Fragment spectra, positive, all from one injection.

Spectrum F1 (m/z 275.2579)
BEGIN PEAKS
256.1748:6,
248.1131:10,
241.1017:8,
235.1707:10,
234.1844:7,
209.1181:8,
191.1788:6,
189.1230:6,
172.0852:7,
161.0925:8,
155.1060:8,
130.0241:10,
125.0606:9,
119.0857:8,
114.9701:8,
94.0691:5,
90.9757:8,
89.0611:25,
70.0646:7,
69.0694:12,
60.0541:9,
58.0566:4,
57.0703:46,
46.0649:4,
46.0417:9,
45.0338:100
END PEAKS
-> By mass alone: 70.0646 C4H8N+, 69.0694 C5H9+, 57.0703 C4H9+, 45.0338 C2H5O+. Tentative formulas, best first: C16H35O3+ (score 0.35, explains 36%). Retention 13.0 min.

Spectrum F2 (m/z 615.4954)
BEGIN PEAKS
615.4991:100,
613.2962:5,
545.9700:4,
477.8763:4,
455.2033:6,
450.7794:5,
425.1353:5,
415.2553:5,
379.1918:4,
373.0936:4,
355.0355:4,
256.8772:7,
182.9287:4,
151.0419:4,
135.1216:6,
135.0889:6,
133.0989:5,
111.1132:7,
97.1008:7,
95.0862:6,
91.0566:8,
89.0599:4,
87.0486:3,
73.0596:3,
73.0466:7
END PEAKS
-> Best ion formula, uncertain: C39H67O5+. Retention 17.7 min.

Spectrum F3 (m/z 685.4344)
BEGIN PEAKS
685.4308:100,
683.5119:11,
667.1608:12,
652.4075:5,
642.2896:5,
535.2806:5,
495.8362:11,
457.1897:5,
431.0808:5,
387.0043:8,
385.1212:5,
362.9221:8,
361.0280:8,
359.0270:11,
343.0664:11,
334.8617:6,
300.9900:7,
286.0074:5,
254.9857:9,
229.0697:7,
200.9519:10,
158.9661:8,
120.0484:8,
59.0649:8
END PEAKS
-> Best ion formula, uncertain: C42H63NaO4P+. Another ion of the same compound would help confirm this. Retention 18.9 min.

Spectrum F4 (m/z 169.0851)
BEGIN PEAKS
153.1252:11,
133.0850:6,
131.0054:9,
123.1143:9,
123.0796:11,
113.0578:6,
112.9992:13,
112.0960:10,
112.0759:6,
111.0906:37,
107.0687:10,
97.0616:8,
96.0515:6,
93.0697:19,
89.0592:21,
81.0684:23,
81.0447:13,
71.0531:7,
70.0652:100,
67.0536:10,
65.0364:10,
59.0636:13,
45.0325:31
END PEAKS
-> Mass differences fit CH2O2 to 123.0796. By mass alone: 112.0759 C6H10NO+, 93.0697 C7H9+, 89.0592 C4H9O2+, 67.0536 C5H7+, 45.0325 C2H5O+. Often a marker: 89.0592 (polyethylene glycol unit); isomers are possible. Retention 22.4 min.

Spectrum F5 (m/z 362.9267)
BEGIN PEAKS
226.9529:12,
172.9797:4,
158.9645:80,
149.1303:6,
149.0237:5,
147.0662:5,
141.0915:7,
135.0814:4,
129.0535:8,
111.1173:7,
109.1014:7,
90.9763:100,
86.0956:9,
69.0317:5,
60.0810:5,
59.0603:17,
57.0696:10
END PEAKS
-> By mass alone: 141.0915 C8H13O2+, 111.1173 C8H15+, 109.1014 C8H13+, 86.0956 C5H12N+, 59.0603 C2H7N2+, 57.0696 C4H9+. Retention 24.4 min.

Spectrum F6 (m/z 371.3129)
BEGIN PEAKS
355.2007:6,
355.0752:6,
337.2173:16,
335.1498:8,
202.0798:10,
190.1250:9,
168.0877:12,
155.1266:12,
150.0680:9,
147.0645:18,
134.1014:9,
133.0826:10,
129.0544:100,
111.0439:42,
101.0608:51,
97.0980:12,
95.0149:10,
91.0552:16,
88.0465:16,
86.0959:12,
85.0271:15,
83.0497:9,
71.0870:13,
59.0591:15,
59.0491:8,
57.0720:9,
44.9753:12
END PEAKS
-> By mass alone: 86.0959 C5H12N+, 83.0497 C5H7O+, 59.0591 C2H7N2+, 59.0491 C3H7O+. Retention 26.1 min.

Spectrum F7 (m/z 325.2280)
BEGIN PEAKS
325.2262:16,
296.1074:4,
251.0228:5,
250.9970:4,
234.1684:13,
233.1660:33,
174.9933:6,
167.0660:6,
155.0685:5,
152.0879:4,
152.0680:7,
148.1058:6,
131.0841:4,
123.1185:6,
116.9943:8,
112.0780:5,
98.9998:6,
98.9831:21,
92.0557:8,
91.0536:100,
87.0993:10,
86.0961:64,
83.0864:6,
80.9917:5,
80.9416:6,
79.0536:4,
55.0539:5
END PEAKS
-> [M]+ of C21H29N2O; best candidate, uncertain: Denatonium, CC[N+](CC)(CC(=O)Nc1c(C)cccc1C)Cc1ccccc1. A better scan would help confirm this. Confidence 0.64. Retention 26.7 min.
Ranked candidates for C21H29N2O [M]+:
- Denatonium, CC[N+](CC)(CC(=O)Nc1c(C)cccc1C)Cc1ccccc1 64%
- not listed 36%
Annotated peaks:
- 55.0539 C4H7+
- 79.0536 C6H7+
- 83.0864 C6H11+
- 86.0961 C5H12N+
- 91.0536 C7H7+
- 131.0841 C10H11+
- 325.2262 precursor

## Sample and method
Species: Nepenthes x ventrata
MS platform: Bruker Daltonics maXis series
Preparation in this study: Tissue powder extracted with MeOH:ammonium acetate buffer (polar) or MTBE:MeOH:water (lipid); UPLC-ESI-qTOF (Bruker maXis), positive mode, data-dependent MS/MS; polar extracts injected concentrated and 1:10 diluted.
Run details: extract: non-polar (MTBE); treatment: untreated (no prey); method: diluted 1:10 injection, positive mode; time: 72 h; material: pitcher tissue
Project: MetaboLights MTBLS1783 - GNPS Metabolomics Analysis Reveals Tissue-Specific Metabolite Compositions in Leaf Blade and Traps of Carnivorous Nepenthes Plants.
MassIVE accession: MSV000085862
